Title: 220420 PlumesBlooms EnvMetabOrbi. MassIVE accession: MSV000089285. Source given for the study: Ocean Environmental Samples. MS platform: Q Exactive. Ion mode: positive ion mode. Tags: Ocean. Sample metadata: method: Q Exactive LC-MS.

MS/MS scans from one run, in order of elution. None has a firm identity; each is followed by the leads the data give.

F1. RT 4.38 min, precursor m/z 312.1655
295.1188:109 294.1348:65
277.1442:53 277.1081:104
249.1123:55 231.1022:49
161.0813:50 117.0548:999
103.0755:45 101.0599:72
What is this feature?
Tentatively COC(=O)COCCOCCOCCOCC(=O)OC or a related isomer (C12H22O8, [M+NH4]+). Estimated probability 0.51.
Candidates for C12H22O8 [M+NH4]+, with the chance of each: COC(=O)COCCOCCOCCOCC(=O)OC 0.17; O=C(O)CCOCCOCCOCCOCCC(=O)O 0.06; something else 0.77

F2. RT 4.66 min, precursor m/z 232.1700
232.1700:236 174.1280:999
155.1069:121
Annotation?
Likely formula C15H21NO ([M+H]+, ion C15H22NO+). Estimated probability 0.77.

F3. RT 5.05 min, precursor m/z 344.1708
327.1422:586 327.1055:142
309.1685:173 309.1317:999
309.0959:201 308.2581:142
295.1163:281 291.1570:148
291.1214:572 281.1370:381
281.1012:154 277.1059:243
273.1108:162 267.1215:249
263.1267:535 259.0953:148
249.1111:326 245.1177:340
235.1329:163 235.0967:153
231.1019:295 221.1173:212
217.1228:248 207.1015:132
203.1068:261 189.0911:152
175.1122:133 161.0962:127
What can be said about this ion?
Ion formula C16H26NO7+; adduct and structure open. A better scan would help confirm this.

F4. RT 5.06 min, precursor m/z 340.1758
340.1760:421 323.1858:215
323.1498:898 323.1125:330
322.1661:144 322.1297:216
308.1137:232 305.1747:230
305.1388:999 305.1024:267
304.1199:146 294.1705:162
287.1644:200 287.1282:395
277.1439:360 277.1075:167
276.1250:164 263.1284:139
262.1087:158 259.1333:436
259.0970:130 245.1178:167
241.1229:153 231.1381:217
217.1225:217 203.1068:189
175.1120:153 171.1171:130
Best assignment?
Neutral losses: NH3 to 323.1498, H2O to 322.1661, H2O + NH3 to 305.1388, CH2O2 to 294.1705. Likely formula C17H22O6 ([M+NH4]+, ion C17H26NO6+). Estimated probability 0.89.

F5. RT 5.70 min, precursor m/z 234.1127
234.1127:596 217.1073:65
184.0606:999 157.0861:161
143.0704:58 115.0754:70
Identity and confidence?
Fragments with one fitting formula: 115.0754 C6H11O2+. Formula: undetermined. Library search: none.

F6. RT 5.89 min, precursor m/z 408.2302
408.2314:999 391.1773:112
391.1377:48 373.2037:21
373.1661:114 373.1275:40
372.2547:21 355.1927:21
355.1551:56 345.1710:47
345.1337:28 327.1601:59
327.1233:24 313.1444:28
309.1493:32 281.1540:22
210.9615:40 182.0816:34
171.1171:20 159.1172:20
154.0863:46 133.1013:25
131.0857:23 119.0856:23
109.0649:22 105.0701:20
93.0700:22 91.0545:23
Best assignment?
Neutral losses: HCl to 372.2547. Fragments with one fitting formula: 171.1171 C13H15+, 154.0863 C8H12NO2+, 133.1013 C10H13+, 131.0857 C10H11+, 119.0856 C9H11+, 109.0649 C7H9O+, 93.0700 C7H9+, 91.0545 C7H7+. Commonly read as 91.0545 (benzyl or tropylium), though other structures fit. Formula: undetermined. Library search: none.

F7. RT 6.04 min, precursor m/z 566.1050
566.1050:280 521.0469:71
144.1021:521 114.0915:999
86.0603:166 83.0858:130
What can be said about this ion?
Fragments with one fitting formula: 144.1021 C7H14NO2+, 114.0915 C6H12NO+, 86.0603 C4H8NO+, 83.0858 C6H11+. Formula: undetermined. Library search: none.

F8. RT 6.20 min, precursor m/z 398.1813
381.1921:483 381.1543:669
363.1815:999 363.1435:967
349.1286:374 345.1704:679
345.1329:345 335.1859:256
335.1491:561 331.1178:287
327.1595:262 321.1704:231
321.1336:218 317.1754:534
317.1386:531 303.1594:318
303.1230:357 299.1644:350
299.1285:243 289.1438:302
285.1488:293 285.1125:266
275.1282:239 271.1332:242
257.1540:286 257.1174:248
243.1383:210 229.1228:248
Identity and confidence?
Neutral losses: NH3 to 381.1543, H2O + NH3 to 363.1435. Likely formula C19H24O8 ([M+NH4]+, ion C19H28NO8+). Estimated probability 0.97.

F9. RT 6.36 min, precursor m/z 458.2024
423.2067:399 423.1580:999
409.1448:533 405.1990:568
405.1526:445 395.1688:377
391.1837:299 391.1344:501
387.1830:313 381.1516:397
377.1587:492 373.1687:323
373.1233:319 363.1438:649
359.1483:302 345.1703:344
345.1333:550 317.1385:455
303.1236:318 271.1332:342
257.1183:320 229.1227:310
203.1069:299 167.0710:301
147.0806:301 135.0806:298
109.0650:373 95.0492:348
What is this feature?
Ion formula C21H32NO10+; adduct and structure open. This ion alone may not settle the call. Estimated probability 0.97.

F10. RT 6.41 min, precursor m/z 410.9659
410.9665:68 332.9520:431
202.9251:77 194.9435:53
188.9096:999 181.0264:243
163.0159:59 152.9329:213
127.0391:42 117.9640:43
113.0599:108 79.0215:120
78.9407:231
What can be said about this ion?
Reads as inorganic or metal-containing ion. Estimated probability 0.80.

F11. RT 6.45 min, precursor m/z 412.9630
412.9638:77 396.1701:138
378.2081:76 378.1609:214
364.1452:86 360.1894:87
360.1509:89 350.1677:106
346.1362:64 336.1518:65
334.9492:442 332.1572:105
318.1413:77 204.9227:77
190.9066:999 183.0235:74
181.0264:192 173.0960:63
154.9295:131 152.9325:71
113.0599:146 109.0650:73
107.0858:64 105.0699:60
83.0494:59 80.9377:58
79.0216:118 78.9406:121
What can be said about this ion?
Reads as inorganic or metal-containing ion. A better scan would help confirm this. Estimated probability 0.78.

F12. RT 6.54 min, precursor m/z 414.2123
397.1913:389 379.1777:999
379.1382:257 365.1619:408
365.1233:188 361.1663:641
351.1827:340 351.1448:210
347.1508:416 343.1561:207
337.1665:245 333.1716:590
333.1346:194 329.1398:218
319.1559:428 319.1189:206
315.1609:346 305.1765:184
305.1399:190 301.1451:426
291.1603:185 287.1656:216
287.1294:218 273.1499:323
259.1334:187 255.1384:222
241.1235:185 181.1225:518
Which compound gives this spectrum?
Likely formula C20H28O8 ([M+NH4]+, ion C20H32NO8+).

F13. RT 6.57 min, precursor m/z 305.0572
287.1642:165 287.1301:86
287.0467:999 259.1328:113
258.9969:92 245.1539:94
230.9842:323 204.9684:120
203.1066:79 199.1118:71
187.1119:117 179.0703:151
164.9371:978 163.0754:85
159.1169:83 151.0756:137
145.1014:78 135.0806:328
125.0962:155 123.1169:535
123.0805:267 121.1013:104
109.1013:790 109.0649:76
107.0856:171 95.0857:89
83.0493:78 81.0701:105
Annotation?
Neutral losses: H2O to 287.0467. Fragments with one fitting formula: 151.0756 C9H11O2+, 145.1014 C11H13+, 135.0806 C9H11O+, 123.0805 C8H11O+, 107.0856 C8H11+, 95.0857 C7H11+, 83.0493 C5H7O+, 81.0701 C6H9+. Formula: undetermined. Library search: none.

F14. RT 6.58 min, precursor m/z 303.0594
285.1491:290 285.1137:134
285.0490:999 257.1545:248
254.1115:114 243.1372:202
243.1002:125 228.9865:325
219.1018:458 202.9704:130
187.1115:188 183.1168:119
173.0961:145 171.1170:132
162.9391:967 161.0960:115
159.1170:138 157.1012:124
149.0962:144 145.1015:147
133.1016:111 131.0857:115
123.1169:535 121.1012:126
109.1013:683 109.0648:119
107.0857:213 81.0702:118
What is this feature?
Neutral losses: H2O to 285.0490. Likely formula C13H19BrO3 ([M+H]+, ion C13H20BrO3+). Estimated probability 0.89.

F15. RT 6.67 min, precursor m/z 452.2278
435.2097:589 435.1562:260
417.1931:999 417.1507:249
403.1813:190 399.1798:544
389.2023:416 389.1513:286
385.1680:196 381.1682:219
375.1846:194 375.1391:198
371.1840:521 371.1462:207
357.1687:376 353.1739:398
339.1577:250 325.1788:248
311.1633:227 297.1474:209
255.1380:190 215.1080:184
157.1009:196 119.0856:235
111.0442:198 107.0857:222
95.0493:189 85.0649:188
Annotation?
Likely formula C23H30O8 ([M+NH4]+, ion C23H34NO8+).
